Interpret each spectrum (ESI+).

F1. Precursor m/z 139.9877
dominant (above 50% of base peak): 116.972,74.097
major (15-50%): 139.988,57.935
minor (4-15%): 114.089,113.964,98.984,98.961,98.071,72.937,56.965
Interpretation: Reads as inorganic or metal-containing ion. A better scan would help confirm this. Estimated probability 0.78. Elutes at 507 s.

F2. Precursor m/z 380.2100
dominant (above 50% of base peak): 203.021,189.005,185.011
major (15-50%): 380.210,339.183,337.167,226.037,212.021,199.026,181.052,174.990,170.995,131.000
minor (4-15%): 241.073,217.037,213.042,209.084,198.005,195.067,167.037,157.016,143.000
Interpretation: Reads as metal adduct ion. Estimated probability 0.87. Elutes at 502 s.

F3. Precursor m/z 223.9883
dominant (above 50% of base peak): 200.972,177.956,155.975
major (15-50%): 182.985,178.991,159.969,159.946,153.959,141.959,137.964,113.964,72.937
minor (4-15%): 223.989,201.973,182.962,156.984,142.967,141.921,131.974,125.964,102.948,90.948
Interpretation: Reads as inorganic or metal-containing ion. Estimated probability 0.80. Elutes at 500 s.

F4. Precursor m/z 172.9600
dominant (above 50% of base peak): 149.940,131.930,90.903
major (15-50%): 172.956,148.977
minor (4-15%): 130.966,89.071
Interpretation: Reads as inorganic or metal-containing ion. Estimated probability 0.80. Elutes at 506 s.

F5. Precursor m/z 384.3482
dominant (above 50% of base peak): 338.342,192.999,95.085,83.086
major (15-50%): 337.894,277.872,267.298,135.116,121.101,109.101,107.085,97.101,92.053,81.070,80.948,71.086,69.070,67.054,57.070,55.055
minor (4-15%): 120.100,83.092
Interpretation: Ion formula probably C23H46NO3+. Estimated probability 0.80. Elutes at 501 s.

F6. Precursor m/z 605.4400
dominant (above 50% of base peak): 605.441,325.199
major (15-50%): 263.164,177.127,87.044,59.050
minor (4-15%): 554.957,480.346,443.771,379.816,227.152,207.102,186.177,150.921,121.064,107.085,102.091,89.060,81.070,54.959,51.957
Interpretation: Small ions: 107.085 C8H11+, 89.060 C4H9O2+, 87.044 C4H7O2+, 81.070 C6H9+, 59.050 C3H7O+. Elutes at 503 s.

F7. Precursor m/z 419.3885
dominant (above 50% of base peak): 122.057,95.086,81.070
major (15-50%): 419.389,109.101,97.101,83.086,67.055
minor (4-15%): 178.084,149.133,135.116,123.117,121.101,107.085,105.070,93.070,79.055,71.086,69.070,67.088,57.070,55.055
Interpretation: Small ions: 109.101 C8H13+, 95.086 C7H11+, 83.086 C6H11+, 81.070 C6H9+, 67.055 C5H7+. Elutes at 498 s.

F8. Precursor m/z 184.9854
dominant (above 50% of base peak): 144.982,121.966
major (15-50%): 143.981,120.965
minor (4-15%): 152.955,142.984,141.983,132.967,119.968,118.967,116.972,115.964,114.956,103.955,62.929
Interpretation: Reads as inorganic or metal-containing ion. Estimated probability 0.80. Elutes at 506 s.

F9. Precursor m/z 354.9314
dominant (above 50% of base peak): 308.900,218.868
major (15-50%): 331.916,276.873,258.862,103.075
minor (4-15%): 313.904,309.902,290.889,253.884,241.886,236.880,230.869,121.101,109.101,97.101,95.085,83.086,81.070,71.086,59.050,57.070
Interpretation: Reads as inorganic or metal-containing ion. Estimated probability 0.80. Elutes at 506 s.

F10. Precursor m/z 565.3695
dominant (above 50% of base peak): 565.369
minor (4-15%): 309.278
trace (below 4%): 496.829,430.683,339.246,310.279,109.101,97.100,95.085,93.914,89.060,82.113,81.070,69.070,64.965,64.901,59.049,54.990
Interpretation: C30H54NaO8+; most likely C30H54O8 as [M+Na]+. No structure assigned. This ion alone may not settle the call. Estimated probability 0.88. Elutes at 502 s.

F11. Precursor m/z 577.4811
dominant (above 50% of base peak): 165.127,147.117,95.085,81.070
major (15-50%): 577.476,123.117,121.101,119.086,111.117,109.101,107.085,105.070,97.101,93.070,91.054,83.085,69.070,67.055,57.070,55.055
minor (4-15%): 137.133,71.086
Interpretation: Ion formula probably C36H65O5+. This spectrum alone may not be enough to confirm it. Estimated probability 0.60. Elutes at 506 s.

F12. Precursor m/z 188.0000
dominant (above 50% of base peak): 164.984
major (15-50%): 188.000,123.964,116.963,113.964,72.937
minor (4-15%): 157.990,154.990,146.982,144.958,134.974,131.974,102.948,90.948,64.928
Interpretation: Reads as inorganic or metal-containing ion. Estimated probability 0.80. Elutes at 508 s.

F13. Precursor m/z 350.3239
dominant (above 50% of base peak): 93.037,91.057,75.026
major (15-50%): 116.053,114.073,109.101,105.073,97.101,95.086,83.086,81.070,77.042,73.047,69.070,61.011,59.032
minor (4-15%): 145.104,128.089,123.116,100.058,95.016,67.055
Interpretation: Small ions: 97.101 C7H13+, 95.086 C7H11+, 83.086 C6H11+, 81.070 C6H9+, 69.070 C5H9+. Elutes at 504 s.

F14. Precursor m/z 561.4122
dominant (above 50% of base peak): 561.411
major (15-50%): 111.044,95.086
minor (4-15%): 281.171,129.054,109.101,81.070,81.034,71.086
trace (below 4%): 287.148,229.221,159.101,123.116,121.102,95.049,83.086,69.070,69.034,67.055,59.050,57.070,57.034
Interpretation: C32H58NaO6+; most likely C32H58O6 as [M+Na]+. No structure assigned. A better scan would help confirm this. Estimated probability 0.75. Elutes at 503 s.

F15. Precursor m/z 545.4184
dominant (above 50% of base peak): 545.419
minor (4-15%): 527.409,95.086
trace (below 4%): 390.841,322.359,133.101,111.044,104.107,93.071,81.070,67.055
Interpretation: Ion formula probably C34H57O5+. A better scan would help confirm this. Estimated probability 0.84. Elutes at 503 s.

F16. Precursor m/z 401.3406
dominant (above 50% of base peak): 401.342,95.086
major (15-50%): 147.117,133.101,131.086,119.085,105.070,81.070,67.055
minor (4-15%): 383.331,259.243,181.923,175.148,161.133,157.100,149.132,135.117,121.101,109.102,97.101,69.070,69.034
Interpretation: [M+H]+ of C27H44O2; best candidate, uncertain: alfacalcidol, C=C1C(=CC=C2CCCC3(C)C2CCC3C(C)CCCC(C)C)CC(O)CC1O. Likely class: Steroids and steroid derivatives. Estimated probability 0.67. Elutes at 504 s.
Ranked candidates for C27H44O2 [M+H]+: alfacalcidol, C=C1C(=CC=C2CCCC3(C)C2CCC3C(C)CCCC(C)C)CC(O)CC1O 0.67; something else 0.33

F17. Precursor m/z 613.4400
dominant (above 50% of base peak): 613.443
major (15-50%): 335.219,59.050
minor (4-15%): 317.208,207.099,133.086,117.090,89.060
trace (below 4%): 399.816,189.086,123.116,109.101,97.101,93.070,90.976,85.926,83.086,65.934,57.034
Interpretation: Small ions: 133.086 C6H13O3+, 109.101 C8H13+, 89.060 C4H9O2+, 83.086 C6H11+, 59.050 C3H7O+. Possible markers: 89.060 (polyethylene glycol unit). Elutes at 501 s.

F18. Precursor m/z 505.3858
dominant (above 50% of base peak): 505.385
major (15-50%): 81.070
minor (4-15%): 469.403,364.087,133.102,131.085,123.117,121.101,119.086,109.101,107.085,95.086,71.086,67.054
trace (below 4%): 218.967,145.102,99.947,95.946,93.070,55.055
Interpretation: Small ions: 121.101 C9H13+, 109.101 C8H13+, 95.086 C7H11+, 81.070 C6H9+, 67.054 C5H7+. Elutes at 504 s.

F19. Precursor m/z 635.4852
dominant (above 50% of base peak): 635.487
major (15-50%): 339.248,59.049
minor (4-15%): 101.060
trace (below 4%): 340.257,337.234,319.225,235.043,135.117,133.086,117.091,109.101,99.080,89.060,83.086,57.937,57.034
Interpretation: Fragment formulas: 117.091 C6H13O2+, 101.060 C5H9O2+, 59.049 C3H7O+. Ion formula probably C36H68NaO7+. Estimated probability 0.53. Elutes at 505 s.

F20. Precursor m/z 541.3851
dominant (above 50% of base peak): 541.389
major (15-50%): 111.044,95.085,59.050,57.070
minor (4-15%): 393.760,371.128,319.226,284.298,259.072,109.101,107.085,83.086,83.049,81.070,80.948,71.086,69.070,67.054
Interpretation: Candidate ion formulas, none certain: C27H58O8P+ 0.34; C29H53N2O7+ 0.25. Small ions: 111.044 C6H7O2+, 95.085 C7H11+, 81.070 C6H9+, 59.050 C3H7O+, 57.070 C4H9+. Elutes at 507 s.

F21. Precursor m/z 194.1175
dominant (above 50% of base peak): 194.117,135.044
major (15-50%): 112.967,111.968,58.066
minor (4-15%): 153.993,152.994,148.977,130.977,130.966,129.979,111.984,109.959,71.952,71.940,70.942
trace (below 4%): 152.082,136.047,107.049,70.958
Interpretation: [M]+ of C11H16NO2; best candidate, uncertain: (4-carboxyphenyl)methyl-trimethylazanium, C[N+](C)(C)Cc1ccc(C(=O)O)cc1. Elutes at 502 s.

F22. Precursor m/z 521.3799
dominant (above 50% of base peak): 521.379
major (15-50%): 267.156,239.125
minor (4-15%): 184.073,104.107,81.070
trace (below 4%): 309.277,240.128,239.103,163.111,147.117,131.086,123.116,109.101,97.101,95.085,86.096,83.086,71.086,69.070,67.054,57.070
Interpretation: Small ions: 104.107 C5H14NO+, 97.101 C7H13+, 95.085 C7H11+, 81.070 C6H9+, 69.070 C5H9+. Possible markers: 104.107 (choline). Elutes at 503 s.

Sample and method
Source: Mus musculus
Acquired on: Q Exactive
This injection: strain: C57BL/6N; treatment: sleep deprivation; method: C18 reverse phase, positive mode, Q Exactive; material: serum; extract: methanol-water (4:1)
Project: ONR Primary - plasma
